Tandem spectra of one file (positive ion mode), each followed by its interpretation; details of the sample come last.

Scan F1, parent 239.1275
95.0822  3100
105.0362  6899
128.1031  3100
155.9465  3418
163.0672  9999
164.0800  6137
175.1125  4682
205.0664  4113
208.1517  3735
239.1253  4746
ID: Best ion formula, uncertain: C13H19O4+. A better scan would help confirm this. Much of the strong signal is not assigned to this ion. Observed at 143 s.

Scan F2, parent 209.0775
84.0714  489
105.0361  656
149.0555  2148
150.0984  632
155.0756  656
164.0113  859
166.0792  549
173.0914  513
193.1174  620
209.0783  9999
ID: Best ion formula, uncertain: C9H14NaO4+. A better scan would help confirm this. Observed at 143 s.

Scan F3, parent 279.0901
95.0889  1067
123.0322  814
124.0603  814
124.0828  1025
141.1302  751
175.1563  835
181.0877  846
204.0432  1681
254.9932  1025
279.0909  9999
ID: Best ion formula, uncertain: C12H15N4O2S+. Observed at 144 s.

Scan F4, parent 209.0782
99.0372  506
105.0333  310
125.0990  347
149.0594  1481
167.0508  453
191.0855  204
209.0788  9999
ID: Best ion formula, uncertain: C11H13O4+. A better scan would help confirm this. Observed at 145 s.
Peaks:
m/z 105.0333 C7H5O+
m/z 149.0594 C9H9O2+ (loss of C2H4O2)
m/z 209.0788 precursor
Candidates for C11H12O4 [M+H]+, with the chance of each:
3,3-dimethoxy-1-phenylpropane-1,2-dione, COC(OC)C(=O)C(=O)c1ccccc1: 0.20
something else: 0.80

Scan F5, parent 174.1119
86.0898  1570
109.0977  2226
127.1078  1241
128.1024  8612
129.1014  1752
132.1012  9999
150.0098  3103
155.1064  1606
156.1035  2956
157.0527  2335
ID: Precursor loses C2H2O to 132.1012. Observed at 146 s.

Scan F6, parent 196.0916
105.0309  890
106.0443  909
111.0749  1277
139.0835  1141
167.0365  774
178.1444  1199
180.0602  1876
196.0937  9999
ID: Composition C8H15NNaO3+; not identified further. This ion alone may not settle the call. Observed at 146 s.

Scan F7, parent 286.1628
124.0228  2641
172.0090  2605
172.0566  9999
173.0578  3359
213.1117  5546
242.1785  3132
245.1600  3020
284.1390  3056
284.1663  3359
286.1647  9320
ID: Composition C14H24NO5+; not identified further. A better scan would help confirm this. Much of the strong signal is not assigned to this ion. Observed at 149 s.

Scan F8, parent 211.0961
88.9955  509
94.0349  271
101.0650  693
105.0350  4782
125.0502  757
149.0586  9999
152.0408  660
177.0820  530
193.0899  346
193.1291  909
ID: Likely 2-(2-Hydroxyethoxy)ethyl benzoate, O=C(OCCOCCO)c1ccccc1 (C11H14O4, [M+H]+). A better scan would help confirm this. Observed at 150 s.
Peaks:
m/z 105.0350 C7H5O+ benzoyl
m/z 149.0586 C9H9O2+ (loss of C2H6O2)
Candidates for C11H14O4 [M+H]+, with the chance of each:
2-(2-Hydroxyethoxy)ethyl benzoate, O=C(OCCOCCO)c1ccccc1: 0.76
something else: 0.24

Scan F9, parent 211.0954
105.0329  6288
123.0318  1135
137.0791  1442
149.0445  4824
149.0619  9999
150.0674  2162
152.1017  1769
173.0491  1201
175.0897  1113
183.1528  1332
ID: Best ion formula, uncertain: C11H15O4+. Much of the strong signal is not assigned to this ion. Observed at 151 s.

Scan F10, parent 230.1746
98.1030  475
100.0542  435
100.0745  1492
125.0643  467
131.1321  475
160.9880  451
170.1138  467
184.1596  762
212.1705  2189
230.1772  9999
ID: Composition C12H24NO3+; not identified further. A better scan would help confirm this. Observed at 152 s.

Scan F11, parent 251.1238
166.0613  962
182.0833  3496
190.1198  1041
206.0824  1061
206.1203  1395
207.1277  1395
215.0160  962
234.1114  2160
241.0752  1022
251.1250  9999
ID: Best ion formula, uncertain: C12H20NaO4+. This ion alone may not settle the call. Observed at 153 s.

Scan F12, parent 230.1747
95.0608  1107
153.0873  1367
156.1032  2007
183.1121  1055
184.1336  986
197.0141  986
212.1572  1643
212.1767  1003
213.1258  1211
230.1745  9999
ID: Best ion formula, uncertain: C12H24NO3+. Observed at 153 s.

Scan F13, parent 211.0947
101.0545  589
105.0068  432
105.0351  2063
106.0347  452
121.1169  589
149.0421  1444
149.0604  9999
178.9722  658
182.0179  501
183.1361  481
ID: Likely 2-(2-Hydroxyethoxy)ethyl benzoate, O=C(OCCOCCO)c1ccccc1 (C11H14O4, [M+H]+). Observed at 153 s.
Peaks:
m/z 105.0351 C7H5O+ benzoyl
m/z 149.0604 C9H9O2+ (loss of C2H6O2)
Candidates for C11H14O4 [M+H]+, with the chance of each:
2-(2-Hydroxyethoxy)ethyl benzoate, O=C(OCCOCCO)c1ccccc1: 0.70
something else: 0.30

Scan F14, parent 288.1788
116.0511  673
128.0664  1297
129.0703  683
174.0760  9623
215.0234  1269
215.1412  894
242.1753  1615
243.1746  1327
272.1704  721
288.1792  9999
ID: Ion C14H26NO5+, likely [M+H]+ of C14H25NO5; structure open. A better scan would help confirm this. Observed at 154 s.
Peaks:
m/z 116.0511 C8H6N+
m/z 129.0703 C10H9+
m/z 174.0760 C7H12NO4+
m/z 242.1753 C13H24NO3+ (loss of CH2O2)
m/z 288.1792 precursor

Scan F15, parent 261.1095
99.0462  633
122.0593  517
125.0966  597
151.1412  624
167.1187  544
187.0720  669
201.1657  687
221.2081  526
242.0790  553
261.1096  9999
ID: Best ion formula, uncertain: C13H18NaO4+. This ion alone may not settle the call. Observed at 156 s.

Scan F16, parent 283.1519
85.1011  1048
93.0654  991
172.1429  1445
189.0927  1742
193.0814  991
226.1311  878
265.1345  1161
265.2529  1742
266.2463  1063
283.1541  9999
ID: Best ion formula, uncertain: C15H23O5+. A better scan would help confirm this. Observed at 156 s.

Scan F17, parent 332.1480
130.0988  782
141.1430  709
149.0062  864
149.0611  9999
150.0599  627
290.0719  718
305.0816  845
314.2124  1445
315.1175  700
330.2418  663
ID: Best ion formula, uncertain: C18H22NO5+. Observed at 157 s.
Peaks:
m/z 149.0611 C9H9O2+

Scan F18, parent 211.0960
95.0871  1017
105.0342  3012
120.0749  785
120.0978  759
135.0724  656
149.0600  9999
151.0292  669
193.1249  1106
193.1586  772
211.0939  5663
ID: Tentative formulas, best first: C11H15O4+ (score 0.66, explains 42%). If right, neutral C11H14O4, [M+H]+. Under C11H15O4+: fragment formulas: 149.0600 C9H9O2+, 105.0342 C7H5O+, 95.0871 C7H11+. Observed at 160 s.

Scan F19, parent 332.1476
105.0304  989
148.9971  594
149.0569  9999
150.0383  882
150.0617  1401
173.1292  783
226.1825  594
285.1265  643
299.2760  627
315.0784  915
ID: Composition C18H22NO5+; not identified further. A better scan would help confirm this. Much of the strong signal is not assigned to this ion. Observed at 160 s.

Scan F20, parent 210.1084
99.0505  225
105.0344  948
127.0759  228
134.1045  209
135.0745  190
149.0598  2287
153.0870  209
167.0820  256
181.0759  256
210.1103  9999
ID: Best ion formula, uncertain: C9H17NNaO3+. This ion alone may not settle the call. Observed at 161 s.

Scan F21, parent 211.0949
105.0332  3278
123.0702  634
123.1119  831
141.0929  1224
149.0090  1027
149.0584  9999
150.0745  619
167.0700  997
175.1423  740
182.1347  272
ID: Likely 2-(2-Hydroxyethoxy)ethyl benzoate, O=C(OCCOCCO)c1ccccc1 (C11H14O4, [M+H]+). Observed at 164 s.
Peaks:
m/z 105.0332 C7H5O+ benzoyl
m/z 149.0584 C9H9O2+ (loss of C2H6O2)
m/z 167.0700 C9H11O3+ (loss of C2H4O)
Candidates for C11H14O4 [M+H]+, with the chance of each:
2-(2-Hydroxyethoxy)ethyl benzoate, O=C(OCCOCCO)c1ccccc1: 0.70
something else: 0.30

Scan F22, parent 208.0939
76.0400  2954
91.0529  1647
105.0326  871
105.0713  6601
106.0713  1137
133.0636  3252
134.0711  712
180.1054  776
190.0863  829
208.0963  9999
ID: Likely Phenylpropionylglycine, O=C(O)CNC(=O)CCc1ccccc1 (C11H13NO3, [M+H]+). A better scan would help confirm this. Observed at 164 s.
Peaks:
m/z 76.0400 C2H6NO2+
m/z 91.0529 C7H7+ benzyl/tropylium
m/z 105.0326 C7H5O+
m/z 105.0713 C8H9+
m/z 133.0636 C9H9O+ (loss of C2H5NO2)
m/z 190.0863 C11H12NO2+ (loss of H2O)
m/z 208.0963 precursor
Candidates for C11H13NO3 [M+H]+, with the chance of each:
Phenylpropionylglycine, O=C(O)CNC(=O)CCc1ccccc1: 0.90
something else: 0.10

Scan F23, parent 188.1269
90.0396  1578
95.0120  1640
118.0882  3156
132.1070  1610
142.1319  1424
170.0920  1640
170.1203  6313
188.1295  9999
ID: Composition C9H18NO3+; not identified further. A better scan would help confirm this. Observed at 166 s.

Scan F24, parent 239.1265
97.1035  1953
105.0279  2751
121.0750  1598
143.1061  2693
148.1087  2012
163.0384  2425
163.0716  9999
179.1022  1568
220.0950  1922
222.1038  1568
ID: Composition C13H19O4+; not identified further. A better scan would help confirm this. Much of the strong signal is not assigned to this ion. Observed at 167 s.

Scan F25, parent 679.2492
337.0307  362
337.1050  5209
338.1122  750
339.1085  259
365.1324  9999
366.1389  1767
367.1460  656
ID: Tentative formulas, best first: C29H43O18+ (score 0.08, explains 92%). Observed at 168 s.

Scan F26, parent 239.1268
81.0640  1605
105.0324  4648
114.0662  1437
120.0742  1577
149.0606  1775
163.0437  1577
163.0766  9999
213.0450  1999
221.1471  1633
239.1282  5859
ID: Ion C13H19O4+, likely [M+H]+ of C13H18O4; structure open. A better scan would help confirm this. Observed at 169 s.
Peaks:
m/z 105.0324 C7H5O+
m/z 149.0606 C9H9O2+ (loss of C4H10O2)
m/z 163.0766 C10H11O2+ (loss of C3H8O2)
m/z 239.1282 precursor
Candidates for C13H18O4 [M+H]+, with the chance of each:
1-(2-hydroxypropoxy)propan-2-yl benzoate, CC(O)COCC(C)OC(=O)c1ccccc1: 0.30
3-(3-hydroxypropoxy)propyl benzoate, O=C(OCCCOCCCO)c1ccccc1: 0.11
2-(2-hydroxypropoxy)propyl benzoate, CC(O)COC(C)COC(=O)c1ccccc1: 0.05
1-(1-hydroxypropan-2-yloxy)propan-2-yl benzoate, CC(CO)OCC(C)OC(=O)c1ccccc1: 0.05
2-(1-hydroxypropan-2-yloxy)propyl benzoate, CC(CO)OC(C)COC(=O)c1ccccc1: 0.03
something else: 0.46

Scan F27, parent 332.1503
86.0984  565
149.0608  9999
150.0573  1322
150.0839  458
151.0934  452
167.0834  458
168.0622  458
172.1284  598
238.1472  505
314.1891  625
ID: Composition C18H22NO5+; not identified further. A better scan would help confirm this. Observed at 170 s.
Peaks:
m/z 149.0608 C9H9O2+
Candidates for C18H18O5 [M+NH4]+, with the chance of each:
Diethylene glycol dibenzoate, O=C(OCCOCCOC(=O)c1ccccc1)c1ccccc1: 0.30
something else: 0.70

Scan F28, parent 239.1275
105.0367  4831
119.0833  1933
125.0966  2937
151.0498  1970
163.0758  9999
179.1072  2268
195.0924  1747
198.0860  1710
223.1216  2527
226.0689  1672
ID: Best ion formula, uncertain: C13H19O4+. Observed at 170 s.

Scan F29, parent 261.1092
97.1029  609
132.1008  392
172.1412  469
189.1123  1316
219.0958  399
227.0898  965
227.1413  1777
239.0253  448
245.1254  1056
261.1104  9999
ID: Best ion formula, uncertain: C13H18NaO4+. This ion alone may not settle the call. Observed at 174 s.

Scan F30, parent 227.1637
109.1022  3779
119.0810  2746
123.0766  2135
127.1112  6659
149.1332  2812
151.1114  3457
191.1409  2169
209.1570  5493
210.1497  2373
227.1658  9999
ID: Composition C13H23O3+; not identified further. Observed at 177 s.

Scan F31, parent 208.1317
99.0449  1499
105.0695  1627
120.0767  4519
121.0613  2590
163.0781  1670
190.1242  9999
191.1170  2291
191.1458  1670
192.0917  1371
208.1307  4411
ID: Composition C12H18NO2+; not identified further. A better scan would help confirm this. Much of the strong signal is not assigned to this ion. Observed at 177 s.

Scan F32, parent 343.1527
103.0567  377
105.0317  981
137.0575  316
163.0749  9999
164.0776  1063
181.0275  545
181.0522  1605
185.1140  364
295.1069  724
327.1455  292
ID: Likely Di(propylene glycol) dibenzoate, CC(COCC(C)OC(=O)c1ccccc1)OC(=O)c1ccccc1 (C20H22O5, [M+H]+). Observed at 178 s.
Peaks:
m/z 163.0749 C10H11O2+
Candidates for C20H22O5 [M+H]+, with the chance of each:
Di(propylene glycol) dibenzoate, CC(COCC(C)OC(=O)c1ccccc1)OC(=O)c1ccccc1: 0.79
2-(2-benzoyloxypropoxy)propyl benzoate, CC(COC(=O)c1ccccc1)OCC(C)OC(=O)c1ccccc1: 0.05
something else: 0.16

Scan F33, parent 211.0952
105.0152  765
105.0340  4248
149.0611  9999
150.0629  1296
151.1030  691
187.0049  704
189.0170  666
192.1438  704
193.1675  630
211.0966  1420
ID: Likely 2-(2-Hydroxyethoxy)ethyl benzoate, O=C(OCCOCCO)c1ccccc1 (C11H14O4, [M+H]+). Class: Benzene and substituted derivatives. A better scan would help confirm this. Observed at 180 s.
Peaks:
m/z 105.0340 C7H5O+ benzoyl
m/z 149.0611 C9H9O2+ (loss of C2H6O2)
m/z 211.0966 precursor
Candidates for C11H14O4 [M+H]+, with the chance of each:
2-(2-Hydroxyethoxy)ethyl benzoate, O=C(OCCOCCO)c1ccccc1: 0.76
something else: 0.24

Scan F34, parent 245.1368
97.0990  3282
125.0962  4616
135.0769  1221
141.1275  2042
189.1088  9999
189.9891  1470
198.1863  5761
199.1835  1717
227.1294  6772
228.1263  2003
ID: Composition C12H21O5+; not identified further. A better scan would help confirm this. Observed at 181 s.

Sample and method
Species: Homo sapiens
Instrument: maXis
Study design: Skin swabs from human donor bodies decomposing outdoors at three facilities across seasons were profiled by untargeted LC-MS/MS. The study links metabolite changes during decomposition with microbial communities and aims to support postmortem interval prediction.
Method: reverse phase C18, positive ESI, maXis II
Material: skin swab
Extract: 80% methanol
Treatment: decomposition of donor body outdoors
Clinical group: deceased
Title: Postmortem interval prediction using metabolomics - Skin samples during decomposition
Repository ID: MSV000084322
